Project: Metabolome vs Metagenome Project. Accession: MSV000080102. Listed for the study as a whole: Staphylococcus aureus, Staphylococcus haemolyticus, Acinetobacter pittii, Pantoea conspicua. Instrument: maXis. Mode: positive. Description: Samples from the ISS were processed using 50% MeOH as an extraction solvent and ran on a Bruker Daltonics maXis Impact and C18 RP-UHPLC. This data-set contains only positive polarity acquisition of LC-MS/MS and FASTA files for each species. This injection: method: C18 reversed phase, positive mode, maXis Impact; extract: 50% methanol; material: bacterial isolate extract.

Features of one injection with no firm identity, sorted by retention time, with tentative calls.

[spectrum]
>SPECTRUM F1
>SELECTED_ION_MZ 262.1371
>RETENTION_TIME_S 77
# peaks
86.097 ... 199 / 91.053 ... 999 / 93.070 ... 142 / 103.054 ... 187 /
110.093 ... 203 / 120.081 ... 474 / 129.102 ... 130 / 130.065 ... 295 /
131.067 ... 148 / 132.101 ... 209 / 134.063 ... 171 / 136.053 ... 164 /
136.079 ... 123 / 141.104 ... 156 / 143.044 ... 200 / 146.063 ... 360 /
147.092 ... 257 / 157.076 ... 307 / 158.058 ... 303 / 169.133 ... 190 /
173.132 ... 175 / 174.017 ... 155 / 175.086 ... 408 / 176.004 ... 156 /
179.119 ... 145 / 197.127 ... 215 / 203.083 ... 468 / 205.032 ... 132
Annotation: Low-mass fragments fit 173.132 C13H17+, 157.076 C10H9N2+, 143.044 C5H7N2O3+, 130.065 C9H8N+, 120.081 C8H10N+, 103.054 C8H7+, 93.070 C7H9+. Often a marker: 130.065 (indole methylene), 120.081 (phenylalanine immonium); isomers are possible.

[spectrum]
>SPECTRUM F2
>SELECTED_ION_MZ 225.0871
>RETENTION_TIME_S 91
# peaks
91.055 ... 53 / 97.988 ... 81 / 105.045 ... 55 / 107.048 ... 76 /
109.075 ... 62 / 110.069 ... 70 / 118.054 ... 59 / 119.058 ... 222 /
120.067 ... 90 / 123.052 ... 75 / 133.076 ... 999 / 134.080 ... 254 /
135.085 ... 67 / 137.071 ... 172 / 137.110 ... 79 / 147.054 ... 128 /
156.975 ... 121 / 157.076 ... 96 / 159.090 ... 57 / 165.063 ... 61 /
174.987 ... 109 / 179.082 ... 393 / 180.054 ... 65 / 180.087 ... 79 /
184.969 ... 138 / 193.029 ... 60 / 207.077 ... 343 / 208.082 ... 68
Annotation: Ion C10H13N2O4+, likely [M+H]+ of C10H12N2O4; structure open. Confidence 0.83.
Structure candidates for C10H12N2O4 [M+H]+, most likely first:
- 0.21 3-[5-(2-carboxyethyl)pyrazin-2-yl]propanoic acid, O=C(O)CCc1cnc(CCC(=O)O)cn1
- 0.79 none of these
Peaks:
- 91.055 = C7H7+
- 97.988 = C3NO3+
- 105.045 = C6H5N2+
- 107.048 = C7H7O+
- 109.075 = C6H9N2+
- 133.076 = C8H9N2+ (loss of C2H4O4)
- 137.071 = C7H9N2O+ (loss of C3H4O3)
- 179.082 = C9H11N2O2+ (loss of CH2O2)
- 207.077 = C10H11N2O3+ (loss of H2O)

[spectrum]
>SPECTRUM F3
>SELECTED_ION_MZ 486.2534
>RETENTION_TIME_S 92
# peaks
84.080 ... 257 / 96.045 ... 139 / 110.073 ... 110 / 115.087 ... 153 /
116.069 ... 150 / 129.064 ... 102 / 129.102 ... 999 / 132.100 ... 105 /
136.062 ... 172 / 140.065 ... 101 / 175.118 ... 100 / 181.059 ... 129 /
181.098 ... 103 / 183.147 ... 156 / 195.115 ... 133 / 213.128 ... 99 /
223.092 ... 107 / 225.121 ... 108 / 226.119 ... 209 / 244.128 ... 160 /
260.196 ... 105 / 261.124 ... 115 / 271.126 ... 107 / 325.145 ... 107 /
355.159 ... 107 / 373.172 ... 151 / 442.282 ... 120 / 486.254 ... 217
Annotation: Low-mass fragments fit 115.087 C5H11N2O+, 96.045 C5H6NO+, 84.080 C5H10N+. Often a marker: 84.080 (lysine or pipecolate immonium); isomers are possible.

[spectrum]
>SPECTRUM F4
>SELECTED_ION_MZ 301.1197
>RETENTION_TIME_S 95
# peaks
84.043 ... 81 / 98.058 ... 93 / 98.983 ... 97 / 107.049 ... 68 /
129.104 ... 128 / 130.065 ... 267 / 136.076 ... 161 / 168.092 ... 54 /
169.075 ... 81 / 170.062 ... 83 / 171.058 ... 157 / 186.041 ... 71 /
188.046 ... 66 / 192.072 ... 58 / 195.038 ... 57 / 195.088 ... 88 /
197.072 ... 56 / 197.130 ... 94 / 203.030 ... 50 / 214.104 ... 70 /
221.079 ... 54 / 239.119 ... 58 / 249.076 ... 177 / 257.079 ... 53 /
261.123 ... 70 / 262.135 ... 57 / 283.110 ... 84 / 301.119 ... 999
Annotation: Low-mass fragments fit 136.076 C8H10NO+, 130.065 C9H8N+, 107.049 C7H7O+. Often a marker: 136.076 (tyrosine immonium), 130.065 (indole methylene); isomers are possible.

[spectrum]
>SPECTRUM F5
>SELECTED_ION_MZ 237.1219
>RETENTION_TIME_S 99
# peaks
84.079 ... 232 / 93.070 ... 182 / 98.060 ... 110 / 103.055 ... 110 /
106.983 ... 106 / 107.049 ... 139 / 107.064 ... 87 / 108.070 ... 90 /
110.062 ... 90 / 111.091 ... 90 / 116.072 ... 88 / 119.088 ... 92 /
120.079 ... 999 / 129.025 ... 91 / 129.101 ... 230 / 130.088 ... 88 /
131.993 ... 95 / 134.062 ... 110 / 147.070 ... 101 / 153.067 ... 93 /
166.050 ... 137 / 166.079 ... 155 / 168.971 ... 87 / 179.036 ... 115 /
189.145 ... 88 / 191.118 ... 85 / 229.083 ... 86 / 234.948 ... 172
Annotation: Tentative composition C12H17N2O3+. This scan alone may not settle the call.

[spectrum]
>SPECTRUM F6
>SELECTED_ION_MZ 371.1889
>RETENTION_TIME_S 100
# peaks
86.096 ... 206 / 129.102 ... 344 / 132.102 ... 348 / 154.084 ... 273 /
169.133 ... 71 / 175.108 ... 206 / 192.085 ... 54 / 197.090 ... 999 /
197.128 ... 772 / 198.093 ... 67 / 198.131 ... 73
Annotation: Low-mass fragments fit 132.102 C6H14NO2+, 86.096 C5H12N+. Often a marker: 86.096 (leucine or isoleucine immonium); isomers are possible.

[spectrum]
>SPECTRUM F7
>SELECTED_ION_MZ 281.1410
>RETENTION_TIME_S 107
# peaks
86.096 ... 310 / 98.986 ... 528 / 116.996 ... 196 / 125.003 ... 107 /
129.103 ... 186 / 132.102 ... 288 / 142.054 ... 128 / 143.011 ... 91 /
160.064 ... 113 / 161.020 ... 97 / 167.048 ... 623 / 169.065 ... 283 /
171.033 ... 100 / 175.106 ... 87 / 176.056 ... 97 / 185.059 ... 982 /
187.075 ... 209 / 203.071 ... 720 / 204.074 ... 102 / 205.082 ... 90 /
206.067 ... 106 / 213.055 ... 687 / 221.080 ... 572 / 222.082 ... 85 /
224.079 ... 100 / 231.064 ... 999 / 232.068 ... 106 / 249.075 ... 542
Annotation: Low-mass fragments fit 129.103 C6H13N2O+, 86.096 C5H12N+. Often a marker: 86.096 (leucine or isoleucine immonium); isomers are possible.

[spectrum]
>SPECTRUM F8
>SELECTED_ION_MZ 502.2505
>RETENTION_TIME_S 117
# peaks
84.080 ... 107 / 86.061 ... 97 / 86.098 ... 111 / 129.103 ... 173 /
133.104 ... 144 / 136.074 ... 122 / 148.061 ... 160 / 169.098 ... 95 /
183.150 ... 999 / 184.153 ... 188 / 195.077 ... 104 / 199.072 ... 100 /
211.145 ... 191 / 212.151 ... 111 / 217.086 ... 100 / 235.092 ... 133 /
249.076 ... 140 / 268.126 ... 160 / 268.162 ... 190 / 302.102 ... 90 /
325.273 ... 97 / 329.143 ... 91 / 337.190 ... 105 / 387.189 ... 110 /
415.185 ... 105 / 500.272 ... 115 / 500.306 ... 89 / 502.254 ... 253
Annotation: Low-mass fragments fit 129.103 C6H13N2O+, 86.061 C4H8NO+, 84.080 C5H10N+.

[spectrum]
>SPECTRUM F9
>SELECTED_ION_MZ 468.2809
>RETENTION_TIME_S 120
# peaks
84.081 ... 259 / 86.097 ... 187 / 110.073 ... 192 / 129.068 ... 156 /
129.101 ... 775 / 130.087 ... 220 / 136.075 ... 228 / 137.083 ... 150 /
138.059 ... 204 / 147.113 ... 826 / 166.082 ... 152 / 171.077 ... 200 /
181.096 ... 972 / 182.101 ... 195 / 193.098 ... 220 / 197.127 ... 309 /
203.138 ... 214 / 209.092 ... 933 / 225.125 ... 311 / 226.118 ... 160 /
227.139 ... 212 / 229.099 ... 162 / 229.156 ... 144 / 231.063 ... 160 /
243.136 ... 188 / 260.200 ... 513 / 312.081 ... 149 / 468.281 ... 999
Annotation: Tentative composition C22H38N5O6+. This scan alone may not settle the call. Confidence 0.84.
Structure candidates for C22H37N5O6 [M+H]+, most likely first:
- 0.08 CC(C)CC(NC(=O)C1CCCN1C(=O)C1CCC(=O)N1)C(=O)NC(CCCCN)C(=O)O (in silico)
- 0.03 CC(C)CC(NC(=O)C(CCCCN)NC(=O)C1CCCN1C(=O)C1CCC(=O)N1)C(=O)O (in silico)
- 0.89 none of these
Peaks:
- 84.081 = C5H10N+
- 86.097 = C5H12N+
- 129.101 = C6H13N2O+
- 136.075 = C8H10NO+
- 137.083 = C6H9N4+
- 147.113 = C6H15N2O2+
- 166.082 = C4H12N3O4+
- 181.096 = C9H13N2O2+
- 197.127 = C10H17N2O2+
- 203.138 = C9H19N2O3+
- 209.092 = C10H13N2O3+
- 225.125 = C14H15N3+•
- 226.118 = C10H16N3O3+
- 227.139 = C11H19N2O3+
- 229.156 = C14H19N3+•
- 231.063 = C11H9N3O3+•
- 243.136 = C14H17N3O+•
- 260.200 = C17H26NO+
- 468.281 = C22H38N5O6+ (precursor)

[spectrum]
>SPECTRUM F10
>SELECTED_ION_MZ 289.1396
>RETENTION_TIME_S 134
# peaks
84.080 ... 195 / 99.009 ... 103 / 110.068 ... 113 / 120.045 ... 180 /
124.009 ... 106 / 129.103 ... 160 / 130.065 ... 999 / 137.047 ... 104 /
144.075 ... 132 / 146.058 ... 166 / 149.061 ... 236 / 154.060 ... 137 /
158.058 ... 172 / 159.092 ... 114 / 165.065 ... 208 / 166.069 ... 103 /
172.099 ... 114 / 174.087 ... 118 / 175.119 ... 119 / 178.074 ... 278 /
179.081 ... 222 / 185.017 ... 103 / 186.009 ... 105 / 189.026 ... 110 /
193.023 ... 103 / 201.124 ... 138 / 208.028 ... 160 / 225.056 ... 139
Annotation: Low-mass fragments fit 84.080 C5H10N+. Often a marker: 84.080 (lysine or pipecolate immonium); isomers are possible. Candidate ion formulas, none certain: C12H21N2O6+ 0.14.

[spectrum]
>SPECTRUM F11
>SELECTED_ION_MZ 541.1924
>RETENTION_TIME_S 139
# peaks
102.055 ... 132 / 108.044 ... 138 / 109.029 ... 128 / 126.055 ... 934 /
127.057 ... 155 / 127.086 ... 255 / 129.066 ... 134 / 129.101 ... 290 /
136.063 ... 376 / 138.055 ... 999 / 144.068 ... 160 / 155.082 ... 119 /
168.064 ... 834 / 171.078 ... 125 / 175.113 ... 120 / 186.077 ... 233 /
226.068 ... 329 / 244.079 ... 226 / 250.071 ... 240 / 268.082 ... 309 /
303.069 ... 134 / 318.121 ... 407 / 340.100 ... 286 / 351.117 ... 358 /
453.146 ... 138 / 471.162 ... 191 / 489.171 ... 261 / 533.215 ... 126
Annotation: Low-mass fragments fit 138.055 C7H8NO2+, 129.066 C5H9N2O2+, 126.055 C6H8NO2+, 109.029 C6H5O2+, 102.055 C4H8NO2+.

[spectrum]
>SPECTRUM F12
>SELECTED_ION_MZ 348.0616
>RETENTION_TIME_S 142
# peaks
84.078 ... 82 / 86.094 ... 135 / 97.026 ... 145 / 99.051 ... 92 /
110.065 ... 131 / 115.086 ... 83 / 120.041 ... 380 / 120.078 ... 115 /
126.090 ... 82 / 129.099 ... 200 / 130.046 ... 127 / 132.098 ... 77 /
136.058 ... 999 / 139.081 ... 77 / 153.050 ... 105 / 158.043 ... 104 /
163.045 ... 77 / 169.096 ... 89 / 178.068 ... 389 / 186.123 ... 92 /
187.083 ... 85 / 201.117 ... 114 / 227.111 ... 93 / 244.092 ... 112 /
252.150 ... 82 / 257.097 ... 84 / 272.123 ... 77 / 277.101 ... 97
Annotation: Candidate ion formulas, none certain: C16H12F2N3O2S+ 0.89. Under C16H12F2N3O2S+: fragments: 244.092 C15H12F2N+, 153.050 C9H7F2+, 130.046 C6H6F2N+.

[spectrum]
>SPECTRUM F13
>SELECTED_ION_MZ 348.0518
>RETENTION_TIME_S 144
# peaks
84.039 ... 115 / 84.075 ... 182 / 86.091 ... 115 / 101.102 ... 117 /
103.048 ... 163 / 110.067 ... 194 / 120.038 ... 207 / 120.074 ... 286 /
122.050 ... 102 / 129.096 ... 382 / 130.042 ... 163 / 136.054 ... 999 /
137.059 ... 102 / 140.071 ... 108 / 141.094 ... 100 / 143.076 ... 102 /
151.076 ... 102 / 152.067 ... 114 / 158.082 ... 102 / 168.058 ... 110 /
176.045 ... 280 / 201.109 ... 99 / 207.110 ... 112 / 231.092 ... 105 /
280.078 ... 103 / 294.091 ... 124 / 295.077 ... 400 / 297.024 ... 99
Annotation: Low-mass fragments fit 158.082 C7H12NO3+, 140.071 C7H10NO2+.

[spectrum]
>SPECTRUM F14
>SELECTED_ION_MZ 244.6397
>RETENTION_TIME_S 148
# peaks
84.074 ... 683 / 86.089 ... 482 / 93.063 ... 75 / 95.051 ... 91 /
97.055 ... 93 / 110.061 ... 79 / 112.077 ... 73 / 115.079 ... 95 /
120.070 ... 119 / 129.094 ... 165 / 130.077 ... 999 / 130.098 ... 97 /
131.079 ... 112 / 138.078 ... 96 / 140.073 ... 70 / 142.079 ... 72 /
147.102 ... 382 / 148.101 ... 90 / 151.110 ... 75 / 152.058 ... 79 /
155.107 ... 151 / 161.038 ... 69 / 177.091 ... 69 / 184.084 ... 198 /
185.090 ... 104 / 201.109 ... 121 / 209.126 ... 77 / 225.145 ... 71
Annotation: No confident match or formula.

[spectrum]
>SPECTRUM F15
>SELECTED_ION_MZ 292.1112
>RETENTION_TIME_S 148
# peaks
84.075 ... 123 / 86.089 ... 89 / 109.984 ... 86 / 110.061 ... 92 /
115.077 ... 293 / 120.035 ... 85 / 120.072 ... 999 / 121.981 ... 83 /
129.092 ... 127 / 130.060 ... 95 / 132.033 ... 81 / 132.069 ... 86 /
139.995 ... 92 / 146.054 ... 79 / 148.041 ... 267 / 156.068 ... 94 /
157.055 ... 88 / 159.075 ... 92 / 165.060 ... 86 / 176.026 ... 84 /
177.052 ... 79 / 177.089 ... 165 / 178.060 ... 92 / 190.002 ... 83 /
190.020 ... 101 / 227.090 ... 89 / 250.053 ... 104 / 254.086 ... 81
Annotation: Tentative composition C14H18N3O2S+. Confidence 0.68.
Peaks:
- 121.981 = C4N3S+
- 130.060 = C4H8N3O2+
- 177.089 = C9H11N3O+•
- 178.060 = C8H8N3O2+
- 190.020 = C9H6N2OS+•
